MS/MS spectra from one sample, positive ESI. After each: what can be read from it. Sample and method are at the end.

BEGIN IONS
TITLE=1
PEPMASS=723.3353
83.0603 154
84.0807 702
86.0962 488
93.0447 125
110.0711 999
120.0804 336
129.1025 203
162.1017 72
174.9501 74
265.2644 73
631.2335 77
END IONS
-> Small ions: 129.1025 C6H13N2O+, 120.0804 C8H10N+, 110.0711 C5H8N3+, 93.0447 C5H5N2+, 86.0962 C5H12N+, 84.0807 C5H10N+, 83.0603 C4H7N2+. Commonly read as 120.0804 (phenylalanine immonium), 110.0711 (histidine immonium), 86.0962 (leucine or isoleucine immonium), though other structures fit. Tentative formulas, best first: C39H48N4NaO8+ (85% of fragment height). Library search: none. The spectrum may be mixed. Elutes at 17.3 min. Collision energy 50.

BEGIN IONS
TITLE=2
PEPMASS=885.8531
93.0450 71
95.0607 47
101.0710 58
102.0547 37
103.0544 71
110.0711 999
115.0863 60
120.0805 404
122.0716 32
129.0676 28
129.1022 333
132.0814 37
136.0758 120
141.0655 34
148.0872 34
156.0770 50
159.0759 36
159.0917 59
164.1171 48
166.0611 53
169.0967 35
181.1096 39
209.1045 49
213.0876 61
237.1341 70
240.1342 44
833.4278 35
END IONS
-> Small ions: 159.0917 C10H11N2+, 156.0770 C6H10N3O2+, 136.0758 C8H10NO+, 129.1022 C6H13N2O+, 120.0805 C8H10N+, 115.0863 C5H11N2O+, 110.0711 C5H8N3+, 103.0544 C8H7+, 101.0710 C4H9N2O+, 93.0450 C5H5N2+. Commonly read as 120.0805 (phenylalanine immonium), 110.0711 (histidine immonium), though other structures fit. No confident formula. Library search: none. The spectrum may be mixed. Elutes at 17.3 min. Collision energy 50.

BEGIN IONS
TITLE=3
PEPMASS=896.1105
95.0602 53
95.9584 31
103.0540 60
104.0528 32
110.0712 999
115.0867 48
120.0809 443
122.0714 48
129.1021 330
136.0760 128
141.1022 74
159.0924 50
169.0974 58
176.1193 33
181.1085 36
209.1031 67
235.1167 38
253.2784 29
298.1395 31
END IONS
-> Small ions: 169.0974 C8H13N2O2+, 141.1022 C7H13N2O+, 136.0760 C8H10NO+, 129.1021 C6H13N2O+, 120.0809 C8H10N+, 110.0712 C5H8N3+, 103.0540 C8H7+, 95.0602 C5H7N2+. Commonly read as 120.0809 (phenylalanine immonium), 110.0712 (histidine immonium), though other structures fit. No confident formula. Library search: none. The spectrum may be mixed. Elutes at 17.3 min. Collision energy 50.

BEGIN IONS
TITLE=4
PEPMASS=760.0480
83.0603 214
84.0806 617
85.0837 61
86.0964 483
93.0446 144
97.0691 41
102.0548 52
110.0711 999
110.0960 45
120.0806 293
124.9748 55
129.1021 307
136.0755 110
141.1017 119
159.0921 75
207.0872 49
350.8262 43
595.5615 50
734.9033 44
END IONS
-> Small ions: 141.1017 C7H13N2O+, 136.0755 C8H10NO+, 129.1021 C6H13N2O+, 120.0806 C8H10N+, 110.0711 C5H8N3+, 102.0548 C4H8NO2+, 93.0446 C5H5N2+, 86.0964 C5H12N+, 84.0806 C5H10N+, 83.0603 C4H7N2+. Commonly read as 120.0806 (phenylalanine immonium), 110.0711 (histidine immonium), 86.0964 (leucine or isoleucine immonium), though other structures fit. No confident formula. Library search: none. The spectrum may be mixed. Elutes at 17.3 min. Collision energy 50.

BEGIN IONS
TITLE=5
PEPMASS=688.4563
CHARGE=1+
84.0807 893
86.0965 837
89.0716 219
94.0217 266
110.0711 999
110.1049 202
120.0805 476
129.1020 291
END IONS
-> Small ions: 129.1020 C6H13N2O+, 120.0805 C8H10N+, 110.0711 C5H8N3+, 86.0965 C5H12N+, 84.0807 C5H10N+. Commonly read as 120.0805 (phenylalanine immonium), 110.0711 (histidine immonium), 86.0965 (leucine or isoleucine immonium), though other structures fit. No confident formula. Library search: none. The spectrum may be mixed. Elutes at 17.3 min. Collision energy 50.

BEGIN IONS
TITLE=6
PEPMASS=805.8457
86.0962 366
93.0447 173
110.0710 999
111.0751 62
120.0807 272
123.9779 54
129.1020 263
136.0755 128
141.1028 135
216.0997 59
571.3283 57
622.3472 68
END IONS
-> Small ions: 136.0755 C8H10NO+, 129.1020 C6H13N2O+, 120.0807 C8H10N+, 110.0710 C5H8N3+, 93.0447 C5H5N2+, 86.0962 C5H12N+. Commonly read as 120.0807 (phenylalanine immonium), 110.0710 (histidine immonium), 86.0962 (leucine or isoleucine immonium), though other structures fit. No confident formula. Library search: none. The spectrum may be mixed. Elutes at 17.3 min. Collision energy 50.

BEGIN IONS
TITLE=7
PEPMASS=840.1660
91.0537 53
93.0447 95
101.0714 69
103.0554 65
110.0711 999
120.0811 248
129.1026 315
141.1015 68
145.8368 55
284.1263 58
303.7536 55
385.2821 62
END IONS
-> Small ions: 129.1026 C6H13N2O+, 120.0811 C8H10N+, 110.0711 C5H8N3+, 93.0447 C5H5N2+, 91.0537 C7H7+. Commonly read as 120.0811 (phenylalanine immonium), 110.0711 (histidine immonium), though other structures fit. No confident formula. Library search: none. The spectrum may be mixed. Elutes at 17.4 min. Collision energy 50.

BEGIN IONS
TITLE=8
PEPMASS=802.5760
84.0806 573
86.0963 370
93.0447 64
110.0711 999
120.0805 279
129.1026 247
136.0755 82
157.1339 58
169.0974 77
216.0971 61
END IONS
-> Small ions: 169.0974 C8H13N2O2+, 136.0755 C8H10NO+, 120.0805 C8H10N+, 110.0711 C5H8N3+, 93.0447 C5H5N2+, 86.0963 C5H12N+, 84.0806 C5H10N+. Commonly read as 120.0805 (phenylalanine immonium), 110.0711 (histidine immonium), 86.0963 (leucine or isoleucine immonium), though other structures fit. No confident formula. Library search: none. The spectrum may be mixed. Elutes at 17.4 min. Collision energy 50.

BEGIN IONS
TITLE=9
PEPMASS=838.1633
95.9111 268
110.0712 999 C5H8N3+
192.1835 323
472.8943 361
587.3301 411
END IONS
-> Tentative composition C25H43N7O17P3S+. Estimated probability 0.87. The spectrum may be mixed. Elutes at 17.4 min. Collision energy 50.
Ranked candidates for C25H42N7O17P3S [M+H]+: butanoyl-CoA, CCCC(=O)SCCNC(=O)CCNC(=O)C(O)C(C)(C)COP(=O)(O)OP(=O)(O)OCC1OC(n2cnc3c(N)ncnc32)C(O)C1OP(=O)(O)O 33% | other 67%

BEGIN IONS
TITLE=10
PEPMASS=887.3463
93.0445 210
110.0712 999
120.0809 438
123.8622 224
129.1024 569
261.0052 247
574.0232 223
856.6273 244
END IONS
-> Small ions: 129.1024 C6H13N2O+, 120.0809 C8H10N+, 110.0712 C5H8N3+, 93.0445 C5H5N2+. Commonly read as 120.0809 (phenylalanine immonium), 110.0712 (histidine immonium), though other structures fit. No confident formula. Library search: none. Elutes at 17.4 min. Collision energy 50.

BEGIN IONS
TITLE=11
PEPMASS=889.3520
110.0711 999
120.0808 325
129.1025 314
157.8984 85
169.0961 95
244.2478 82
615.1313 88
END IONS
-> Small ions: 129.1025 C6H13N2O+, 120.0808 C8H10N+, 110.0711 C5H8N3+. Commonly read as 120.0808 (phenylalanine immonium), 110.0711 (histidine immonium), though other structures fit. No confident formula. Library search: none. The spectrum may be mixed. Elutes at 17.4 min. Collision energy 50.

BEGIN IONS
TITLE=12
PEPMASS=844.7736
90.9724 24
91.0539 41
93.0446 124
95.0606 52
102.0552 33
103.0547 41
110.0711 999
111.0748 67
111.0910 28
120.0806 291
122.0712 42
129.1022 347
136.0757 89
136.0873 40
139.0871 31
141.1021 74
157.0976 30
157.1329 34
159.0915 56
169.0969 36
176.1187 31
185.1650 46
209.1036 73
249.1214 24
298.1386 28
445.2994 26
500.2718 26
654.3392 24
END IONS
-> Small ions: 159.0915 C10H11N2+, 141.1021 C7H13N2O+, 136.0757 C8H10NO+, 129.1022 C6H13N2O+, 120.0806 C8H10N+, 110.0711 C5H8N3+, 95.0606 C5H7N2+, 93.0446 C5H5N2+. Commonly read as 120.0806 (phenylalanine immonium), 110.0711 (histidine immonium), though other structures fit. No confident formula. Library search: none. The spectrum may be mixed. Elutes at 17.4 min. Collision energy 50.

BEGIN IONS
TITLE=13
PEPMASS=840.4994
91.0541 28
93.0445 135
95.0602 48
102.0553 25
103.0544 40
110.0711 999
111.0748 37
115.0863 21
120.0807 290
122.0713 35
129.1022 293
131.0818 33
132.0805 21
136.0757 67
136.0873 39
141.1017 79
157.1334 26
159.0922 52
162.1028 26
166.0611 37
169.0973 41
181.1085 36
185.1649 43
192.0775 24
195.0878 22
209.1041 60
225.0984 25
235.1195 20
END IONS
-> Small ions: 141.1017 C7H13N2O+, 136.0757 C8H10NO+, 129.1022 C6H13N2O+, 120.0807 C8H10N+, 110.0711 C5H8N3+, 93.0445 C5H5N2+. Commonly read as 120.0807 (phenylalanine immonium), 110.0711 (histidine immonium), though other structures fit. No confident formula. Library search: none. The spectrum may be mixed. Elutes at 17.4 min. Collision energy 50.

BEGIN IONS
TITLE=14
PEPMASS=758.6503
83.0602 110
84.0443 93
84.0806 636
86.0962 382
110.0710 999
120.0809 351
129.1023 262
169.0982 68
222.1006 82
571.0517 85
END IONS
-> Small ions: 129.1023 C6H13N2O+, 120.0809 C8H10N+, 110.0710 C5H8N3+, 86.0962 C5H12N+, 84.0806 C5H10N+, 84.0443 C4H6NO+, 83.0602 C4H7N2+. Commonly read as 120.0809 (phenylalanine immonium), 110.0710 (histidine immonium), 86.0962 (leucine or isoleucine immonium), though other structures fit. No confident formula. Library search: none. The spectrum may be mixed. Elutes at 17.4 min. Collision energy 50.

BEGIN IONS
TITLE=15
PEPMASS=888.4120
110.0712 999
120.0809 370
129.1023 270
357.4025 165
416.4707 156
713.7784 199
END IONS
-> Small ions: 129.1023 C6H13N2O+, 120.0809 C8H10N+, 110.0712 C5H8N3+. Commonly read as 120.0809 (phenylalanine immonium), 110.0712 (histidine immonium), though other structures fit. No confident formula. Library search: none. The spectrum may be mixed. Elutes at 17.4 min. Collision energy 50.

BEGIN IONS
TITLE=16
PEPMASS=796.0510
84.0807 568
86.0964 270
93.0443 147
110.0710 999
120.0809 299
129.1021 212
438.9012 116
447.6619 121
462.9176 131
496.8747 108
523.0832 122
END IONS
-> Small ions: 129.1021 C6H13N2O+, 120.0809 C8H10N+, 110.0710 C5H8N3+, 93.0443 C5H5N2+, 86.0964 C5H12N+, 84.0807 C5H10N+. Commonly read as 120.0809 (phenylalanine immonium), 110.0710 (histidine immonium), 86.0964 (leucine or isoleucine immonium), though other structures fit. No confident formula. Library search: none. The spectrum may be mixed. Elutes at 17.4 min. Collision energy 50.

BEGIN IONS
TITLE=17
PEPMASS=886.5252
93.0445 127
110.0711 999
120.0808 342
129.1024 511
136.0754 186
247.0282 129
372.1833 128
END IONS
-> Small ions: 136.0754 C8H10NO+, 129.1024 C6H13N2O+, 120.0808 C8H10N+, 110.0711 C5H8N3+, 93.0445 C5H5N2+. Commonly read as 136.0754 (tyrosine immonium), 120.0808 (phenylalanine immonium), 110.0711 (histidine immonium), though other structures fit. No confident formula. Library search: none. The spectrum may be mixed. Elutes at 17.4 min. Collision energy 50.

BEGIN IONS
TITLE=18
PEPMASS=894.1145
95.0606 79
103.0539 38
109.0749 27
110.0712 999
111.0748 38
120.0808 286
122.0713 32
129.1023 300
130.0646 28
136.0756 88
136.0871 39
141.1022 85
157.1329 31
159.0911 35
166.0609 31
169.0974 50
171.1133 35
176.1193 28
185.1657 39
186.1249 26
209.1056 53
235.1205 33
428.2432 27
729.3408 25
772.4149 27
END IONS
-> Small ions: 169.0974 C8H13N2O2+, 141.1022 C7H13N2O+, 136.0756 C8H10NO+, 129.1023 C6H13N2O+, 120.0808 C8H10N+, 110.0712 C5H8N3+, 95.0606 C5H7N2+. Commonly read as 120.0808 (phenylalanine immonium), 110.0712 (histidine immonium), though other structures fit. No confident formula. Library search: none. The spectrum may be mixed. Elutes at 17.4 min. Collision energy 50.

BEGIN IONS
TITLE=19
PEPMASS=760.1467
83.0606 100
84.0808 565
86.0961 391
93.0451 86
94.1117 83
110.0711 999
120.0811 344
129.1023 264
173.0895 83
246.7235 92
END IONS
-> Small ions: 129.1023 C6H13N2O+, 120.0811 C8H10N+, 110.0711 C5H8N3+, 93.0451 C5H5N2+, 86.0961 C5H12N+, 84.0808 C5H10N+, 83.0606 C4H7N2+. Commonly read as 120.0811 (phenylalanine immonium), 110.0711 (histidine immonium), 86.0961 (leucine or isoleucine immonium), though other structures fit. No confident formula. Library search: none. Elutes at 17.4 min. Collision energy 50.

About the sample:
Organism or sample type: Homo sapiens (uninfected)
MS platform: Thermo Orbitrap Exploris 240
Health: uninfected
Time: 8 h
Material: red blood cells
Dose: 41 µM
This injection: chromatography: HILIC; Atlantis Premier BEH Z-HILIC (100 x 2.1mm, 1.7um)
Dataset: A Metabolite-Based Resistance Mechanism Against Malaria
